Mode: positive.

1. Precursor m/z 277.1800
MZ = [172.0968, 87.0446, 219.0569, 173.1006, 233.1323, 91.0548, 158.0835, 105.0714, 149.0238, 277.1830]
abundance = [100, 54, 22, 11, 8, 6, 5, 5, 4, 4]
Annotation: Tentative composition C17H25O3+. This scan alone may not settle the call. Much of the strong signal is not assigned to this ion. RT 4.2 min.

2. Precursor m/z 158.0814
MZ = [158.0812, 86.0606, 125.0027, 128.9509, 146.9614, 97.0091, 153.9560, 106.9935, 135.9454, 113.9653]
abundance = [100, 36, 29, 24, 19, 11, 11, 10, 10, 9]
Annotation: Ion formula C7H12NO3+; adduct and structure open. This ion alone may not settle the call. RT 4.2 min.

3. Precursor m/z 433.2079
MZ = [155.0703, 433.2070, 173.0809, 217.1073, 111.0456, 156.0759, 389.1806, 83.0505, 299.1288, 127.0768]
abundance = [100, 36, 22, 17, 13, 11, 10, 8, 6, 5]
annotation = ["C8H11O3+", "C20H33O10+ (precursor)", "C8H13O4+", "C10H17O5+", "", "", "C18H29O9+ (loss of C2H4O)", "", "C18H19O4+", ""]
Annotation: Tentatively 1,4,7,14,17,20-hexaoxacyclohexacosane-8,13,21,26-tetrone, O=C1CCCCC(=O)OCCOCCOC(=O)CCCCC(=O)OCCOCCO1 (C20H32O10, [M+H]+). RT 4.2 min.
Structure candidates for C20H32O10 [M+H]+, most likely first: 0.67 1,4,7,14,17,20-hexaoxacyclohexacosane-8,13,21,26-tetrone, O=C1CCCCC(=O)OCCOCCOC(=O)CCCCC(=O)OCCOCCO1; 0.33 other

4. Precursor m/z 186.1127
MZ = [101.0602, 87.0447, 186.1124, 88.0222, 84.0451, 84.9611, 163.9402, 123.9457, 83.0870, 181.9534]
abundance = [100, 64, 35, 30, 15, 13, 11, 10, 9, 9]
annotation = ["C5H9O2+ (loss of C4H7NO)", "C4H7O2+ (loss of C5H9NO)", "C9H16NO3+ (precursor)", "", "C4H6NO+", "", "", "", "", ""]
Annotation: Tentative composition C9H16NO3+. RT 4.2 min.

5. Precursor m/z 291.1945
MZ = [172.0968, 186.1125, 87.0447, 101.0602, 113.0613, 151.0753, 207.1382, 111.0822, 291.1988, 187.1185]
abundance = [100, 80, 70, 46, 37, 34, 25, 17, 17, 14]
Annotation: Tentative composition C18H27O3+. Much of the strong signal is not assigned to this ion. RT 4.3 min.

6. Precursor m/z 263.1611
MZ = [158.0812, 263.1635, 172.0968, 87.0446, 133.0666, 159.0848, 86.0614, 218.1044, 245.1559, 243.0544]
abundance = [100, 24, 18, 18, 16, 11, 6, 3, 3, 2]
annotation = ["C7H12NO3+", "C11H23N2O5+ (precursor)", "C8H14NO3+ (loss of C3H9NO2)", "C4H7O2+", "", "", "", "", "", ""]
Annotation: Tentative composition C11H23N2O5+. This scan alone may not settle the call. RT 4.3 min.

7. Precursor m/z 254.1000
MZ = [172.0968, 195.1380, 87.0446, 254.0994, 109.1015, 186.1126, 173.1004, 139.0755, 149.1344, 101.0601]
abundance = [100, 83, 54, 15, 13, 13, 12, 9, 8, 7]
annotation = ["C8H14NO3+ (loss of C2H3NaO2)", "", "C4H7O2+", "C10H17NNaO5+ (precursor)", "C8H13+", "C9H16NO3+ (loss of CHNaO2)", "", "C8H11O2+", "", "C5H9O2+"]
Annotation: Likely formula C10H17NO5 ([M+Na]+, ion C10H17NNaO5+). RT 4.3 min.
Structure candidates for C10H17NO5 [M+Na]+, most likely first: 0.38 2-[acetyl(2-acetyloxyethyl)amino]ethyl acetate, CC(=O)OCCN(CCOC(C)=O)C(C)=O; 0.62 other

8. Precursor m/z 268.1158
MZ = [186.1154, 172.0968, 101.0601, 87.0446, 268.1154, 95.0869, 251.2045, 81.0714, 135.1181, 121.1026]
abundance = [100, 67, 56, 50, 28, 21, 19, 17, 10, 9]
annotation = ["", "C8H14NO3+ (loss of C3H5NaO2)", "C5H9O2+", "C4H7O2+", "C11H19NNaO5+ (precursor)", "", "", "", "C10H15+", ""]
Annotation: Tentative composition C11H19NNaO5+. This ion alone may not settle the call. RT 4.3 min.

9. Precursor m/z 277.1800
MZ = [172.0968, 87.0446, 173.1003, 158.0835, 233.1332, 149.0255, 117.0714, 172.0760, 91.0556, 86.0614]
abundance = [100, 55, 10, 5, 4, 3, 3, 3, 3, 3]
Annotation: Tentative composition C17H25O3+. This scan alone may not settle the call. Much of the strong signal is not assigned to this ion. RT 4.3 min.

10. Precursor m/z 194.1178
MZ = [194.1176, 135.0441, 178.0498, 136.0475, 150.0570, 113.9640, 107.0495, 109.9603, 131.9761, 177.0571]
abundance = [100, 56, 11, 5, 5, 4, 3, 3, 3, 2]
annotation = ["C11H16NO2+ (precursor)", "C8H7O2+ (loss of C3H9N)", "", "", "", "", "C7H7O+ (loss of C4H9NO)", "", "", ""]
Annotation: Tentative composition C11H16NO2+. RT 4.3 min.

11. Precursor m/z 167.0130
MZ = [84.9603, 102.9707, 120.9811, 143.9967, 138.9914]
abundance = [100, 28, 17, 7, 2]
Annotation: Reads as inorganic or metal-containing ion. RT 4.3 min.

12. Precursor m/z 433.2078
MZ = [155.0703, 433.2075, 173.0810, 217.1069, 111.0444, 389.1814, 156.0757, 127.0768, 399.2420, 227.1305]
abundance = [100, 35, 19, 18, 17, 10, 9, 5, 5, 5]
annotation = ["C8H11O3+", "C20H33O10+ (precursor)", "C8H13O4+", "C10H17O5+", "C6H7O2+", "C18H29O9+ (loss of C2H4O)", "", "", "", ""]
Annotation: Tentatively 1,4,7,14,17,20-hexaoxacyclohexacosane-8,13,21,26-tetrone, O=C1CCCCC(=O)OCCOCCOC(=O)CCCCC(=O)OCCOCCO1 (C20H32O10, [M+H]+). Class: Carboxylic acids and derivatives. RT 4.3 min.
Structure candidates for C20H32O10 [M+H]+, most likely first: 0.66 1,4,7,14,17,20-hexaoxacyclohexacosane-8,13,21,26-tetrone, O=C1CCCCC(=O)OCCOCCOC(=O)CCCCC(=O)OCCOCCO1; 0.34 other

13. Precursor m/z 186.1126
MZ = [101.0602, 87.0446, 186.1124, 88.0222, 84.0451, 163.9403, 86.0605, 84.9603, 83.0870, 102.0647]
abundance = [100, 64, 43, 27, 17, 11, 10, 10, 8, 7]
annotation = ["C5H9O2+ (loss of C4H7NO)", "C4H7O2+ (loss of C5H9NO)", "C9H16NO3+ (precursor)", "", "C4H6NO+", "", "C4H8NO+", "", "", ""]
Annotation: Tentative composition C9H16NO3+. RT 4.4 min.

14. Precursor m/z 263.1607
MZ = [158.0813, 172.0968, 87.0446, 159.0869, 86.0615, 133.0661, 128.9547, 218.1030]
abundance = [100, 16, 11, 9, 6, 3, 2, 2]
annotation = ["C7H12NO3+", "C8H14NO3+ (loss of C3H9NO2)", "C4H7O2+", "", "", "", "", ""]
Annotation: Tentative composition C11H23N2O5+. This scan alone may not settle the call. RT 4.4 min.

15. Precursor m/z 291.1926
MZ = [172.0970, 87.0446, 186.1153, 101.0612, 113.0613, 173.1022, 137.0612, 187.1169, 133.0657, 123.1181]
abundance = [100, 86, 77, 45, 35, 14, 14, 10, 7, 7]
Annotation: Tentative composition C16H28NaO3+. This ion alone may not settle the call. Much of the strong signal is not assigned to this ion. RT 4.4 min.

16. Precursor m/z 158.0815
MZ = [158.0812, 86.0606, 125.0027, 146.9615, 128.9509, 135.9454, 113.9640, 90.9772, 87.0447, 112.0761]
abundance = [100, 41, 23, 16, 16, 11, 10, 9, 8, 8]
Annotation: Tentative composition C7H12NO3+. This ion alone may not settle the call. RT 4.4 min.

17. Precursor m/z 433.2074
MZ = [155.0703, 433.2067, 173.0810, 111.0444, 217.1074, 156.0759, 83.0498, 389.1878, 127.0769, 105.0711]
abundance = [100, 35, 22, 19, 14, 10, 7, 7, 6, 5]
annotation = ["C8H11O3+", "C20H33O10+ (precursor)", "C8H13O4+", "C6H7O2+", "C10H17O5+", "", "C5H7O+", "", "", "C8H9+"]
Annotation: Tentatively 1,4,7,14,17,20-hexaoxacyclohexacosane-8,13,21,26-tetrone, O=C1CCCCC(=O)OCCOCCOC(=O)CCCCC(=O)OCCOCCO1 (C20H32O10, [M+H]+). RT 4.5 min.
Structure candidates for C20H32O10 [M+H]+, most likely first: 0.66 1,4,7,14,17,20-hexaoxacyclohexacosane-8,13,21,26-tetrone, O=C1CCCCC(=O)OCCOCCOC(=O)CCCCC(=O)OCCOCCO1; 0.34 other

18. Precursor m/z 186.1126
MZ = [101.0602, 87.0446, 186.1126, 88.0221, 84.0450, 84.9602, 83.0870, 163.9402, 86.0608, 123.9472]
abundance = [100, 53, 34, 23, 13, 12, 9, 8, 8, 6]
annotation = ["C5H9O2+ (loss of C4H7NO)", "C4H7O2+ (loss of C5H9NO)", "C9H16NO3+ (precursor)", "", "C4H6NO+", "", "", "", "C4H8NO+", ""]
Annotation: Tentative composition C9H16NO3+. RT 4.5 min.

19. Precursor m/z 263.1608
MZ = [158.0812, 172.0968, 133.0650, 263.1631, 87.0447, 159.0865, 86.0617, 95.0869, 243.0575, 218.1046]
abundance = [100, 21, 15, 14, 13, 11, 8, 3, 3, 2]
annotation = ["C7H12NO3+", "C8H14NO3+ (loss of C3H9NO2)", "C9H9O+", "C11H23N2O5+ (precursor)", "C4H7O2+", "", "", "", "", ""]
Annotation: Tentative composition C11H23N2O5+. This scan alone may not settle the call. RT 4.5 min.

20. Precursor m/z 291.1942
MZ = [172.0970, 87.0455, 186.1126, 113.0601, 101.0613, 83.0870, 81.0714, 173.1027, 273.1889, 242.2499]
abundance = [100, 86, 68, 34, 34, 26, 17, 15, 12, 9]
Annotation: Tentative composition C18H27O3+. This scan alone may not settle the call. Much of the strong signal is not assigned to this ion. RT 4.5 min.

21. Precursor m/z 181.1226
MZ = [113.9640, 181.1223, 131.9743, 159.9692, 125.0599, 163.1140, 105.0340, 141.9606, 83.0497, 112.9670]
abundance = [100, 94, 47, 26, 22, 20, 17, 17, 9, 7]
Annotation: Ion formula C11H17O2+; adduct and structure open. This scan alone may not settle the call. Much of the strong signal is not assigned to this ion. RT 4.5 min.

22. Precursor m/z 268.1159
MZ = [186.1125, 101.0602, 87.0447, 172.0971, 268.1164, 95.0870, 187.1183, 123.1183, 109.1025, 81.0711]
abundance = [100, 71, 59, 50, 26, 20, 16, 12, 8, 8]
annotation = ["C9H16NO3+ (loss of C2H3NaO2)", "C5H9O2+", "C4H7O2+", "C8H14NO3+ (loss of C3H5NaO2)", "C11H19NNaO5+ (precursor)", "", "", "", "", ""]
Annotation: Tentative composition C11H19NNaO5+. This ion alone may not settle the call. RT 4.5 min.

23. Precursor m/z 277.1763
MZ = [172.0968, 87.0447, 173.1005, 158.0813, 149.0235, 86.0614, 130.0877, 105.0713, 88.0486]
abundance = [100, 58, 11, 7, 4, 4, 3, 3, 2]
annotation = ["C8H14NO3+", "C4H7O2+", "", "C7H12NO3+", "C8H5O3+", "", "", "", ""]
Annotation: Tentative composition C12H25N2O5+. RT 4.5 min.

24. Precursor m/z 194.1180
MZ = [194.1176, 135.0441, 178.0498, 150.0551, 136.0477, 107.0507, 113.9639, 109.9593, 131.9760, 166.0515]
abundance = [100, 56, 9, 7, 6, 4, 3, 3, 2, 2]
annotation = ["C11H16NO2+ (precursor)", "C8H7O2+ (loss of C3H9N)", "", "C8H8NO2+ (loss of C3H8)", "", "", "", "", "", ""]
Annotation: Likely formula C11H15NO2 ([M+H]+, ion C11H16NO2+). RT 4.5 min.

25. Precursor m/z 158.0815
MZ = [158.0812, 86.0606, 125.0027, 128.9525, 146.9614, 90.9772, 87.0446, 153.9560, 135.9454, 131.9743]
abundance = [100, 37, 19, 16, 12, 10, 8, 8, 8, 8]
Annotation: Tentative composition C7H12NO3+. This ion alone may not settle the call. RT 4.5 min.

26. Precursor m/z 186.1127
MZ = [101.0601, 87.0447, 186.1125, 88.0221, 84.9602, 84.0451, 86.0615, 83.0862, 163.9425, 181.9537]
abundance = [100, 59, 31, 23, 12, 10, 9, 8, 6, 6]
annotation = ["C5H9O2+ (loss of C4H7NO)", "C4H7O2+ (loss of C5H9NO)", "C9H16NO3+ (precursor)", "", "", "C4H6NO+", "", "C6H11+", "", ""]
Annotation: Tentative composition C9H16NO3+. RT 4.6 min.

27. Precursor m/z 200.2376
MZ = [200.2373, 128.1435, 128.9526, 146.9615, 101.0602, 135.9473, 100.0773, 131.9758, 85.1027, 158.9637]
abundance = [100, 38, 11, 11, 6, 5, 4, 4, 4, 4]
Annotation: Tentative composition C13H30N+. The call may need more than this one scan. RT 4.6 min.

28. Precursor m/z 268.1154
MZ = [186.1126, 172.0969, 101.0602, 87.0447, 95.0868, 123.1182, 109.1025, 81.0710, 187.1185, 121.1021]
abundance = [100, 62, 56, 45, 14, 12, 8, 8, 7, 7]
annotation = ["C9H16NO3+ (loss of C2H3NaO2)", "C8H14NO3+ (loss of C3H5NaO2)", "C5H9O2+", "C4H7O2+", "", "", "", "C6H9+", "", "C9H13+"]
Annotation: Tentative composition C11H19NNaO5+. This ion alone may not settle the call. RT 4.6 min.

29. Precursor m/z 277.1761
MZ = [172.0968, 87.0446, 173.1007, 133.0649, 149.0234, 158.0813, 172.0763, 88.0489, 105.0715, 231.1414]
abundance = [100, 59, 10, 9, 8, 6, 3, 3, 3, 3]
annotation = ["C8H14NO3+", "C4H7O2+", "", "C9H9O+", "C8H5O3+", "C7H12NO3+", "", "", "", ""]
Annotation: Tentative composition C12H25N2O5+. RT 4.6 min.

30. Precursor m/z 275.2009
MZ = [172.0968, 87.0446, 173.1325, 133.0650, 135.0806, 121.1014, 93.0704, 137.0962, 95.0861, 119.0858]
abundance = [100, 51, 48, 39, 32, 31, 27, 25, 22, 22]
annotation = ["", "C4H7O2+", "C13H17+", "C9H9O+", "C9H11O+", "C9H13+", "C7H9+", "C9H13O+", "C7H11+", "C9H11+"]
Annotation: Likely formula C18H26O2 ([M+H]+, ion C18H27O2+). RT 4.6 min.

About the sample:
Source: Zea mays
MS platform: Q-Exactive
Method: Q-Exactive LC-MS/MS
Health: infected
Project: 3D-Maize I
Tags: Maize, Metabolomics, LC-MS/MS
